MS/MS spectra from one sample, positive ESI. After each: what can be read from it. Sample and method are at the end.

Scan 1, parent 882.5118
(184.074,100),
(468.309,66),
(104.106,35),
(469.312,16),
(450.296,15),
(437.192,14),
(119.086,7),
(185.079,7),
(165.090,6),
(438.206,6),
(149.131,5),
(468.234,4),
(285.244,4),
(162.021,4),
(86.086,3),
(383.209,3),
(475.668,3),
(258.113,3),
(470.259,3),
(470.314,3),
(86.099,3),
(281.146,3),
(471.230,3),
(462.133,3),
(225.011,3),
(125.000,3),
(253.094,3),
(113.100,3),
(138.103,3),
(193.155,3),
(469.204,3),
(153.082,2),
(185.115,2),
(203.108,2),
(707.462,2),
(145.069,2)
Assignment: By mass alone: 119.086 C9H11+, 104.106 C5H14NO+. tR 3.1 min.

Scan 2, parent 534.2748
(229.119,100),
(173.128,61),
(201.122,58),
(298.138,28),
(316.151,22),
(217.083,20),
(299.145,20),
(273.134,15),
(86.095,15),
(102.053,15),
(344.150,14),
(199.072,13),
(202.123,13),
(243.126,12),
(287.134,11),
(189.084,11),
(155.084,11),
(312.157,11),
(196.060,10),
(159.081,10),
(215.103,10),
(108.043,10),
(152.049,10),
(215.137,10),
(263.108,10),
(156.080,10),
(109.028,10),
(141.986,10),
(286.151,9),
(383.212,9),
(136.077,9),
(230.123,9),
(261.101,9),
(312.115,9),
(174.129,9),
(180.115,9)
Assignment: By mass alone: 102.053 C4H8NO2+, 86.095 C5H12N+. tR 1.6 min.

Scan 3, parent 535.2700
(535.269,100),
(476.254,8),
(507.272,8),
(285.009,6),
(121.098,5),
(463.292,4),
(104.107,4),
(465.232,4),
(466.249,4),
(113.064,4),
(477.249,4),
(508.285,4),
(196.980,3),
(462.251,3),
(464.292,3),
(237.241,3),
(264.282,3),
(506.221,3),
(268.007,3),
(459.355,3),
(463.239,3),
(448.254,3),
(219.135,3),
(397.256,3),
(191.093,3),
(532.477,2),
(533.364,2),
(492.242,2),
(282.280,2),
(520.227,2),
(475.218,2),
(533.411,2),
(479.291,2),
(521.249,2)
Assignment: Mass differences fit CO to 507.272. By mass alone: 104.107 C5H14NO+. tR 6.1 min.

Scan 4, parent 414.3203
(217.159,100) [C15H21O+],
(235.169,58),
(218.164,16),
(85.028,10) [C4H5O2+],
(236.171,10),
(414.321,8) [C23H44NO5+ precursor],
(107.088,5),
(121.102,5) [C9H13+],
(205.068,5),
(95.084,4),
(144.103,4) [C7H14NO2+],
(135.117,4) [C10H15+],
(105.068,4),
(235.128,4),
(163.150,4),
(187.116,3),
(93.063,3),
(79.054,3),
(119.084,3),
(219.156,3),
(45.900,3),
(85.007,3),
(85.046,3),
(123.109,3),
(109.103,3),
(161.100,3),
(194.109,3),
(111.041,3),
(134.107,3),
(159.075,3),
(159.115,3),
(120.018,2),
(171.083,2),
(193.161,2),
(264.083,2),
(109.066,2)
Assignment: Tentative composition C23H44NO5+. This scan alone may not settle the call. Confidence 0.78. tR 3.0 min.

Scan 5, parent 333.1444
(241.097,100) [C14H13N2O2+ (C3H8O3 lost)],
(255.114,70) [C15H15N2O2+ (C2H6O3 lost)],
(283.107,45) [C16H15N2O3+ (CH6O2 lost)],
(227.119,38) [C14H15N2O+],
(212.093,27) [C10H14NO4+],
(213.103,27) [C13H13N2O+],
(240.090,24),
(187.087,18) [C11H11N2O+],
(226.076,18),
(159.119,16),
(162.085,13),
(145.103,13),
(148.075,13) [C9H10NO+],
(238.085,13) [C15H12NO2+ (C2H9NO3 lost)],
(191.085,13) [C15H11+],
(174.092,13) [C11H12NO+],
(121.101,11) [C9H13+],
(210.094,11),
(147.081,11) [C10H11O+],
(256.106,11),
(243.110,11),
(205.096,11) [C11H13N2O2+],
(131.085,10) [C10H11+],
(197.133,10) [C15H17+],
(284.107,10),
(200.104,9),
(242.100,9),
(175.150,9),
(146.059,9) [C9H8NO+],
(157.101,9) [C12H13+],
(186.094,9),
(198.081,9),
(189.099,9),
(271.208,9),
(135.114,8) [C5H15N2O2+],
(199.088,8) [C12H11N2O+]
Assignment: C17H21N2O5+; most likely C17H20N2O5 as [M+H]+. No structure assigned. This scan alone may not settle the call. Confidence 0.88. tR 2.2 min.

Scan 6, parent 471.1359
(106.065,100) [C7H8N+],
(160.042,47) [C6H10NO2S+],
(146.060,41) [C9H8NO+],
(259.069,40),
(173.071,39) [C10H9N2O+],
(333.090,35),
(201.122,33) [C9H17N2O3+],
(267.078,31),
(116.070,30) [C5H10NO2+],
(203.100,26),
(249.067,26),
(233.128,26) [C13H17N2O2+],
(277.068,23),
(213.066,23),
(191.084,21),
(197.126,20) [C5H17N4O4+],
(201.069,19),
(167.083,19) [C5H15N2O2S+],
(261.124,19),
(86.096,18) [C5H12N+],
(159.097,18),
(118.065,18) [C8H8N+],
(279.136,17),
(174.057,16),
(159.078,16),
(200.138,16) [C9H18N3O2+],
(115.023,16),
(262.131,16),
(147.076,15) [C5H11N2O3+],
(175.116,15) [C9H19OS+],
(218.030,15) [C8H12NO2S2+],
(171.113,15) [C8H15N2O2+],
(136.078,14),
(187.050,14),
(284.135,14),
(183.106,13)
Assignment: Tentative composition C19H27N4O6S2+. Confidence 0.69. tR 1.9 min.
Structure candidates for C19H26N4O6S2 [M+H]+, most likely first: CC1(C)SC(C(NC(=O)C(N)c2ccccc2)C(=O)NC(CS)C(=O)O)NC1C(=O)O (in silico) (0.17); none of these (0.83)

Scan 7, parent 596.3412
(385.344,100) [C27H45O+],
(141.020,72),
(259.208,39) [C18H27O+],
(367.335,28) [C27H43+],
(386.346,27),
(159.031,27),
(163.150,25),
(161.135,22),
(205.161,20),
(241.199,20),
(142.025,19),
(283.245,18),
(143.094,16),
(199.155,16),
(201.162,15) [C15H21+],
(260.209,15),
(271.236,15),
(197.133,14) [C15H17+],
(299.138,14),
(173.135,13),
(145.101,13) [C11H13+],
(189.171,13),
(157.096,13),
(261.208,13) [C14H29O4+],
(505.293,13),
(205.199,12),
(360.089,12) [C14H18NO10+],
(245.192,12) [C17H25O+],
(203.176,11),
(85.031,11),
(131.029,11),
(147.118,11) [C11H15+],
(219.174,11) [C15H23O+],
(255.212,11) [C19H27+],
(368.342,11),
(259.174,11)
Assignment: Tentative composition C31H50NO10+. Another ion of the same compound would help confirm this. Confidence 0.76. tR 3.9 min.

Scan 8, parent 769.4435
(203.103,100),
(413.238,32),
(240.135,19) [C11H18N3O3+],
(339.203,13),
(211.144,13) [C11H19N2O2+],
(258.145,12),
(769.442,11) [C35H61N8O11+ precursor],
(183.150,10) [C10H19N2O+],
(171.113,10) [C8H15N2O2+],
(204.106,8),
(357.213,7),
(414.242,7),
(329.219,6),
(567.347,6),
(549.336,5),
(311.208,5),
(436.254,5),
(159.113,4) [C7H15N2O2+],
(381.249,4),
(268.166,4) [C13H22N3O3+],
(355.197,4),
(454.266,4),
(316.185,4),
(197.129,4),
(241.137,3),
(468.278,3),
(259.148,3),
(310.212,3),
(425.273,3),
(568.351,3),
(270.108,3),
(143.118,3),
(169.135,3),
(397.245,2),
(337.184,2),
(340.202,2)
Assignment: Tentative composition C35H61N8O11+. Confidence 0.69. tR 1.9 min.

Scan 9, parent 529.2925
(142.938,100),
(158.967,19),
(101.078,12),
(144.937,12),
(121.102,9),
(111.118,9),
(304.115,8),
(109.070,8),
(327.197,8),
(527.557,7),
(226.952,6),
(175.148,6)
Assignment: By mass alone: 121.102 C9H13+, 111.118 C8H15+. tR 7.2 min.

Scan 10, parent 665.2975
(217.083,100),
(189.087,57),
(415.148,48),
(416.151,23),
(173.128,22) [C8H17N2O2+],
(218.087,20),
(528.233,20),
(328.116,19),
(259.094,18),
(310.105,18),
(233.146,18),
(199.072,18),
(433.154,16),
(274.089,15),
(344.187,15),
(431.227,15),
(346.127,15),
(546.230,12),
(220.064,12),
(268.091,12),
(121.032,12),
(171.079,11),
(190.088,11),
(186.078,10) [C9H8N5+],
(284.162,10),
(286.146,10),
(355.163,10),
(385.207,10),
(201.121,10),
(399.192,9),
(123.047,9),
(141.070,9) [C11H9+],
(167.030,9),
(184.062,9) [C9H6N5+],
(238.080,9),
(245.083,9)
Assignment: C26H45N6O14+; most likely C26H44N6O14 as [M+H]+. No structure assigned. This scan alone may not settle the call. Confidence 0.83. tR 1.6 min.

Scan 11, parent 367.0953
(160.043,100) [C6H10NO2S+],
(105.033,81) [C7H5O+],
(114.036,72) [C5H8NS+],
(128.052,17) [C6H10NS+],
(145.078,17) [C6H13N2S+],
(174.057,17),
(255.113,13) [C15H15N2O2+],
(162.057,12) [C6H12NO2S+],
(195.114,12),
(142.030,11),
(118.067,11) [C5H12NS+],
(285.183,11),
(178.085,10) [C10H12NO2+],
(192.033,10) [C6H10NO4S+],
(115.040,10),
(301.175,10),
(106.038,10),
(173.132,9) [C13H17+],
(349.083,9) [C16H17N2O5S+ (H2O lost)],
(183.118,9) [C14H15+],
(157.096,9) [C7H13N2O2+],
(284.175,9),
(106.065,9) [C7H8N+],
(133.103,9) [C10H13+],
(135.078,9),
(199.149,9) [C15H19+],
(173.098,9),
(187.109,9) [C8H15N2O3+],
(267.167,9),
(87.026,8) [C4H7S+],
(160.076,8) [C10H10NO+],
(135.120,8),
(136.077,8),
(201.154,8),
(116.037,8),
(147.115,8) [C11H15+]
Assignment: Tentative composition C16H19N2O6S+. Confidence 0.61. tR 2.2 min.
Structure candidates for C16H18N2O6S [M+H]+, most likely first: 4-Hydroxypenicillin V, CC1(C)SC2C(NC(=O)COc3ccc(O)cc3)C(=O)N2C1C(=O)O (0.36); none of these (0.64)

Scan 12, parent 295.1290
(120.081,100) [C8H10N+],
(136.075,39) [C8H10NO+],
(103.052,26) [C3H7N2O2+],
(106.064,22) [C7H8N+],
(114.035,22),
(186.091,22) [C12H12NO+],
(84.045,20) [C4H6NO+],
(119.050,19) [C8H7O+],
(160.044,16),
(173.071,15) [C10H9N2O+],
(146.060,11) [C9H8NO+],
(91.054,11) [C7H7+],
(137.072,11) [C7H9N2O+],
(157.082,11),
(118.064,11) [C8H8N+],
(155.089,11),
(232.086,10),
(110.069,10),
(141.065,10) [C6H9N2O2+],
(169.057,10),
(187.052,10),
(187.091,9),
(201.060,9),
(145.073,9),
(148.061,9) [C5H10NO4+],
(79.056,9),
(131.050,9) [C9H7O+],
(166.088,9),
(188.102,8),
(87.025,8),
(213.110,8) [C11H17O4+ (C3H2N2O lost)],
(59.921,7),
(157.047,7),
(132.057,7),
(135.080,7) [C9H11O+],
(115.042,7)
Assignment: C14H19N2O5+; most likely C14H18N2O5 as [M+H]+. No structure assigned. Class: Carboxylic acids and derivatives. Confidence 0.84. tR 1.6 min.
Structure candidates for C14H18N2O5 [M+H]+, most likely first: Glutamylphenylalanine, NC(CCC(=O)NC(Cc1ccccc1)C(=O)O)C(=O)O (0.30); none of these (0.70)

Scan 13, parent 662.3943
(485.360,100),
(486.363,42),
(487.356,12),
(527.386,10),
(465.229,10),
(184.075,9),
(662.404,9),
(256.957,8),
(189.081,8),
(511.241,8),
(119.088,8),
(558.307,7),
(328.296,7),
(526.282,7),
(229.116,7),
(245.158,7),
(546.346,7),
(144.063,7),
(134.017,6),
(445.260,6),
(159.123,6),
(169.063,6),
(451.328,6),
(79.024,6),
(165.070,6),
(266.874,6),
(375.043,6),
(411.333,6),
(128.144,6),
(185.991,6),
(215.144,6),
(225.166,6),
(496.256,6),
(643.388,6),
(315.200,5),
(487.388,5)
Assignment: By mass alone: 159.123 C6H15N4O+, 128.144 C8H18N+. tR 4.3 min.

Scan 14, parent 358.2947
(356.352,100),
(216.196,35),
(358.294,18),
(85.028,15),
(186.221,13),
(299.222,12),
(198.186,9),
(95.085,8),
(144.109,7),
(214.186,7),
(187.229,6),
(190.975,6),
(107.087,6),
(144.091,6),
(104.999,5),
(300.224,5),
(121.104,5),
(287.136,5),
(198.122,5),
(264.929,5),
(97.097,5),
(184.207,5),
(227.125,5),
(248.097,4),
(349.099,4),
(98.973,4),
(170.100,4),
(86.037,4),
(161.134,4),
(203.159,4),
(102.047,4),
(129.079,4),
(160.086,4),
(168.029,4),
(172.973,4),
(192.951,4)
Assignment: Tentative composition C20H40NO4+. This scan alone may not settle the call. tR 3.0 min.

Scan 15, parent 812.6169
(184.074,100),
(146.982,16) [C4H4O4P+],
(185.077,11),
(810.588,7),
(627.531,6) [C41H71O4+],
(86.099,5),
(751.528,5),
(124.999,4),
(628.533,3),
(812.606,3),
(752.541,2),
(121.107,2),
(524.369,2),
(147.025,2),
(151.152,2),
(605.555,2),
(284.824,2),
(627.443,2),
(147.985,2),
(251.238,2),
(165.099,2),
(753.464,2),
(606.549,2),
(630.573,2),
(780.568,2),
(784.518,2),
(809.506,2),
(122.099,2),
(133.101,2),
(630.463,2),
(631.288,2),
(135.119,2),
(181.902,2),
(314.089,2),
(632.630,2),
(678.641,2)
Assignment: C46H87NO8P+; most likely C46H86NO8P as [M+H]+. No structure assigned. Class: Glycerophospholipids. Confidence 0.98. tR 6.5 min.

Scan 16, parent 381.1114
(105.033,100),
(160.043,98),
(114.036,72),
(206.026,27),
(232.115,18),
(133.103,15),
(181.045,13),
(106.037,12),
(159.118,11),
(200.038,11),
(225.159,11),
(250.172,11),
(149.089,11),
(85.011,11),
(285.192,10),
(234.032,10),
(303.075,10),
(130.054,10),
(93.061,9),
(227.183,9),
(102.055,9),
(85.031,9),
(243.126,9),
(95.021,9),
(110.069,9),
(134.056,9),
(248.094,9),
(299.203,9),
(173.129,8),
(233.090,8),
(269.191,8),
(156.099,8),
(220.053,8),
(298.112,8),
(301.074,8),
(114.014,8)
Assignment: Ranked ion formulas (unconfirmed): C17H21N2O6S+ (82% of fragment height). By mass alone: 102.055 C4H8NO2+. tR 2.5 min.

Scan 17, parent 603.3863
(165.092,100) [C10H13O2+],
(341.127,17),
(205.124,12) [C13H17O2+],
(111.117,7) [C8H15+],
(85.092,7),
(191.088,6),
(262.264,6),
(381.160,6),
(488.272,6),
(231.156,6),
(285.271,5),
(430.386,5),
(95.009,5),
(99.076,5),
(184.066,5),
(215.115,5),
(161.098,5),
(570.832,5),
(146.102,5),
(187.142,5),
(213.167,5),
(221.224,5) [C16H29+],
(231.128,5),
(173.130,5),
(184.893,5),
(426.326,5),
(479.276,5),
(106.044,4),
(327.196,4) [C21H27O3+],
(347.285,4),
(383.147,4),
(393.157,4) [C20H25O8+],
(487.289,4) [C32H39O4+],
(109.103,4),
(123.113,4),
(141.015,4)
Assignment: Tentative composition C35H55O8+. This scan alone may not settle the call. Confidence 0.78. tR 4.5 min.

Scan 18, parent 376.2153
(251.201,100) [C16H27O2+],
(126.022,31) [C2H8NO3S+],
(121.101,29) [C9H13+],
(123.115,28),
(252.204,19),
(109.100,18) [C8H13+],
(81.069,16) [C6H9+],
(95.085,16) [C7H11+],
(204.188,16),
(137.133,15) [C10H17+],
(107.085,15) [C8H11+],
(110.106,15),
(83.087,14) [C6H11+],
(93.068,13),
(95.010,12),
(108.012,12) [C2H6NO2S+],
(163.150,10) [C12H19+],
(180.181,10),
(163.108,10),
(145.100,10) [C11H13+],
(147.086,9),
(201.166,9) [C12H25S+],
(294.242,9) [C18H32NO2+ (H2O3S lost)],
(141.021,9) [C3H9O4S+],
(91.056,8) [C4H11S+],
(135.117,8) [C10H15+],
(178.167,8),
(138.135,8),
(252.175,8),
(199.098,8) [C10H15O4+],
(360.236,8),
(77.036,7),
(124.118,7),
(106.071,7),
(198.090,7) [C13H12NO+],
(205.134,7)
Assignment: Tentative composition C18H34NO5S+. This scan alone may not settle the call. Confidence 0.77. tR 2.6 min.

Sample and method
Species: Mus musculus
Mass spectrometer: impact
Sample: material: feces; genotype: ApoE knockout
Data set: ApoE-Knockout Mice Hypoxia Antibiotics
